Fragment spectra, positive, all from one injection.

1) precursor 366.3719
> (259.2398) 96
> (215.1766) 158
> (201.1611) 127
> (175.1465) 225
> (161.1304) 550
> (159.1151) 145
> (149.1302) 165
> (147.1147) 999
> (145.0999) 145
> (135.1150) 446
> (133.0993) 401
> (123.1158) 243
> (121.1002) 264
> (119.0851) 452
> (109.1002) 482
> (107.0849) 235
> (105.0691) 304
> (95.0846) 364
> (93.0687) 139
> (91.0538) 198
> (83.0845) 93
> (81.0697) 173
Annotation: Small ions: 119.0851 C9H11+, 91.0538 C7H7+, 81.0697 C6H9+. Possible markers: 91.0538 (benzyl or tropylium). Eluted at 10.5 min.

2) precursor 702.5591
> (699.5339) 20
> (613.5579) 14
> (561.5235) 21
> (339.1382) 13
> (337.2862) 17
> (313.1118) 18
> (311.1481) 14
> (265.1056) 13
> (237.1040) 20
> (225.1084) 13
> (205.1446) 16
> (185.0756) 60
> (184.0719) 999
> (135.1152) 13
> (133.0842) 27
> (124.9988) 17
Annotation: Composition C39H78N2O6P+; not identified further. What was isolated is the M+1 isotope of that ion. Eluted at 10.2 min.

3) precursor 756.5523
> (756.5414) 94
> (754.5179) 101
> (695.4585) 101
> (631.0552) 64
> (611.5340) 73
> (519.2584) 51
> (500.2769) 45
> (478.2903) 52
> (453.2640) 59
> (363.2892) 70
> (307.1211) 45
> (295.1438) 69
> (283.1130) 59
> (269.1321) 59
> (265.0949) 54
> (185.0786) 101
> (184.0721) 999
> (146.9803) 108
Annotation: Composition C42H79NO8P+; not identified further. Eluted at 10.2 min.

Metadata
Source: Homo sapiens
MS platform: maXis
Clinical group: inflammatory bowel disease
Material: blood serum
Title: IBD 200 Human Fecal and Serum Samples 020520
